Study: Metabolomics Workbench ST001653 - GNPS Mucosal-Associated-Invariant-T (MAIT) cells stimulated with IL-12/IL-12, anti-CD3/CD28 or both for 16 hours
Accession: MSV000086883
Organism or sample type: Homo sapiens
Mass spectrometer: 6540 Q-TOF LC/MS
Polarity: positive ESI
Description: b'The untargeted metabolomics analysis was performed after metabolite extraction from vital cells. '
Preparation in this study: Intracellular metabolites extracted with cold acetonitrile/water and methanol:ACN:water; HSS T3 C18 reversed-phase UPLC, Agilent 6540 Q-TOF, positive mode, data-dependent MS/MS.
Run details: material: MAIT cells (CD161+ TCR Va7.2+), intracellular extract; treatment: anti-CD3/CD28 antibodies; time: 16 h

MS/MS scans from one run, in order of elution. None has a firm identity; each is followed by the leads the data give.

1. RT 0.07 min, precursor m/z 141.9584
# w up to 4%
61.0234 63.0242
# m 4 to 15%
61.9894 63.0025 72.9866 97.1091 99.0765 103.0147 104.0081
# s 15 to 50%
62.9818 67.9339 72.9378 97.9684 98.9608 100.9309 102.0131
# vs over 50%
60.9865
Reads as inorganic or metal-containing ion.

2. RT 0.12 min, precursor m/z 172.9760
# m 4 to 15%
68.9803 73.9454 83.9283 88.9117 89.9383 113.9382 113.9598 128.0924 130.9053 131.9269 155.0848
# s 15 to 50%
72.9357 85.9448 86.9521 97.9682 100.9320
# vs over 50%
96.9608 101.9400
Reads as inorganic or metal-containing ion.

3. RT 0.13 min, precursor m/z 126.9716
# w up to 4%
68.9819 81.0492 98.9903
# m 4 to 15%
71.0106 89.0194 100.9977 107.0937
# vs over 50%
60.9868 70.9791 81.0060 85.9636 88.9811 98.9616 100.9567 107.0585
Reads as inorganic or metal-containing ion.

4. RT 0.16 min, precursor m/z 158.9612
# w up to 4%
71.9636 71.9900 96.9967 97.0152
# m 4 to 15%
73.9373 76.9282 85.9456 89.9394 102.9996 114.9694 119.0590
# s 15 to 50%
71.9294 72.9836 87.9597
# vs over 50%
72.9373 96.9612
Reads as inorganic or metal-containing ion.

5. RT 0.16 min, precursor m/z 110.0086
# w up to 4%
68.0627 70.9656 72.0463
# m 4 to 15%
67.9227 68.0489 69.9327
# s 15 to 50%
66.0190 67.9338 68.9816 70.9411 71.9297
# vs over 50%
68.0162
Reads as inorganic or metal-containing ion.

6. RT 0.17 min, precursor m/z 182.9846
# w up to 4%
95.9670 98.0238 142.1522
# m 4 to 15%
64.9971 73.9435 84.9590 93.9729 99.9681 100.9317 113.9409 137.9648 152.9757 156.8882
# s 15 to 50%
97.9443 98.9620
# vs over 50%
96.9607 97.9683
Reads as inorganic or metal-containing ion.

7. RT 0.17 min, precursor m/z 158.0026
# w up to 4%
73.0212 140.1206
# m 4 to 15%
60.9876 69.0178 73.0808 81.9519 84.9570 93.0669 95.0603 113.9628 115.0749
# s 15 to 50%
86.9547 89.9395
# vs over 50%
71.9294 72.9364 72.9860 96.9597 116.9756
Reads as inorganic or metal-containing ion.

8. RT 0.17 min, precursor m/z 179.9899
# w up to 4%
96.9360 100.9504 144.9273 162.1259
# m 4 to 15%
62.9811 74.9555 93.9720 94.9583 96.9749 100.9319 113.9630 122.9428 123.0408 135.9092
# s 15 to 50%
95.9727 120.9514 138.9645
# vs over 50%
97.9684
Reads as inorganic or metal-containing ion.

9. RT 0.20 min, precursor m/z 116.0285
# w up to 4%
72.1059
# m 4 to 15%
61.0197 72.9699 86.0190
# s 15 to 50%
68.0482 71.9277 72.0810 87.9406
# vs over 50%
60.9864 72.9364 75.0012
Neutral losses: CH2O to 86.0190.

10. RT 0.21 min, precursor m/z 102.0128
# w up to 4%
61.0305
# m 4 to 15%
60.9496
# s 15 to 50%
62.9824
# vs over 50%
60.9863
Reads as inorganic or metal-containing ion.

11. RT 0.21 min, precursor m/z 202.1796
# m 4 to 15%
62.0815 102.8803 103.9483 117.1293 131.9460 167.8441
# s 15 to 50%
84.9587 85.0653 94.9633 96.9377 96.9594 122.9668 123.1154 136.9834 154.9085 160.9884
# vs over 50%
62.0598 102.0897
Assigned ions: 85.0653 C5H9O+, 62.0598 C2H8NO+. The ion is C11H24NO2+. Some main peaks are unassigned, so the spectrum may be mixed.

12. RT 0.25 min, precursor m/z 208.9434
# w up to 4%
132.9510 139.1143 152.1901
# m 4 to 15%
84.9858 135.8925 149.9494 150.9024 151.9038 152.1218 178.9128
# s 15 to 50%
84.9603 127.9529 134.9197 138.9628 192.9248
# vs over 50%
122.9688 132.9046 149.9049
Reads as inorganic or metal-containing ion.

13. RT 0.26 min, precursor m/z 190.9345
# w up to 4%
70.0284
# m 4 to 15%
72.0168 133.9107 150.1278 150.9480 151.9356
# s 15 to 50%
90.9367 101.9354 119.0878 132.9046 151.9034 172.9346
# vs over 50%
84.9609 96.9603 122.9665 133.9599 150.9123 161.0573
Reads as inorganic or metal-containing ion.

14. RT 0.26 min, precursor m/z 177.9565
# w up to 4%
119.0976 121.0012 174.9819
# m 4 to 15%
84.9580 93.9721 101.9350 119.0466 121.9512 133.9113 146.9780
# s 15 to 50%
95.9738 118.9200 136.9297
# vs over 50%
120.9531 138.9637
Reads as inorganic or metal-containing ion.

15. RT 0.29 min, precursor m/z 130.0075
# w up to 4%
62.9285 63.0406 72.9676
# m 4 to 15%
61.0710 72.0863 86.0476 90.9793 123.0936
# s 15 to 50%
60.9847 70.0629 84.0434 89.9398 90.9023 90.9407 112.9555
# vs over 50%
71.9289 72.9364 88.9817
Reads as inorganic or metal-containing ion.

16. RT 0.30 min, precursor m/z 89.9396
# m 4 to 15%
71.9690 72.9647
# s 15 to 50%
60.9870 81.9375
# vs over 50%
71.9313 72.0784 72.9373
Reads as inorganic or metal-containing ion.

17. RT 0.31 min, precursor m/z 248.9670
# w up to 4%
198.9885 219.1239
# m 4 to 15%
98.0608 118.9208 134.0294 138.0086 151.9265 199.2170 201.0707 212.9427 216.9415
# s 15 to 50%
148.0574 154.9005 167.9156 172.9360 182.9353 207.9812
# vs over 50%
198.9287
Reads as inorganic or metal-containing ion.

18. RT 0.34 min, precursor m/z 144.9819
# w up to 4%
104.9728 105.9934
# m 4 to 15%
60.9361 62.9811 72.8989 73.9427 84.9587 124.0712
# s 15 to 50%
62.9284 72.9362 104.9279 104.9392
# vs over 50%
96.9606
Reads as inorganic or metal-containing ion.

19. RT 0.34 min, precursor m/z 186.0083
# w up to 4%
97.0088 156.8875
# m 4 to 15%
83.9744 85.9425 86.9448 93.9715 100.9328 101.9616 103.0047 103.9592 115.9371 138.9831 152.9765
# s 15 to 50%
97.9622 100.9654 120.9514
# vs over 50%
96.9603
Reads as inorganic or metal-containing ion.

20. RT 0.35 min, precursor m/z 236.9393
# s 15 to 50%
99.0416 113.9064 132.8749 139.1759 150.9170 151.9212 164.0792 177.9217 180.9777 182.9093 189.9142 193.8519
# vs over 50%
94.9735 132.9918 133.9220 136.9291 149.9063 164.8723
Reads as inorganic or metal-containing ion.

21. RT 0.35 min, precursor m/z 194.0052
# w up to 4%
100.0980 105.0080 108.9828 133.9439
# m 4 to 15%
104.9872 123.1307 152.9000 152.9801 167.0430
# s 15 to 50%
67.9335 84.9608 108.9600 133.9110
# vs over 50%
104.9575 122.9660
Reads as inorganic or metal-containing ion.

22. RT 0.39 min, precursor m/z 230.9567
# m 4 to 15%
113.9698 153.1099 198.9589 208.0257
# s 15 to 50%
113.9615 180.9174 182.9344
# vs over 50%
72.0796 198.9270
Reads as inorganic or metal-containing ion.

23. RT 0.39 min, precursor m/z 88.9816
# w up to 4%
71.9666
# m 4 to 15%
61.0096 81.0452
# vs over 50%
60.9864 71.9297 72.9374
Reads as inorganic or metal-containing ion.

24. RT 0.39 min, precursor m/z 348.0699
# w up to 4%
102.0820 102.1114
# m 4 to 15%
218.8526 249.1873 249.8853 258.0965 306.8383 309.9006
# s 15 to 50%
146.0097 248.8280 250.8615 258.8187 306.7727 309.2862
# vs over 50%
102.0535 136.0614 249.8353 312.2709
C10H15N5O7P+; most likely C10H14N5O7P as [M+H]+. No structure assigned. Some main peaks are unassigned, so the spectrum may be mixed.

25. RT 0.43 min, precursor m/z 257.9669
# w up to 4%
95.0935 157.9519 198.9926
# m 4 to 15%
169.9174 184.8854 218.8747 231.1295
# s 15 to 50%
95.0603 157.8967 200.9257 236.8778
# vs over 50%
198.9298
Reads as inorganic or metal-containing ion.
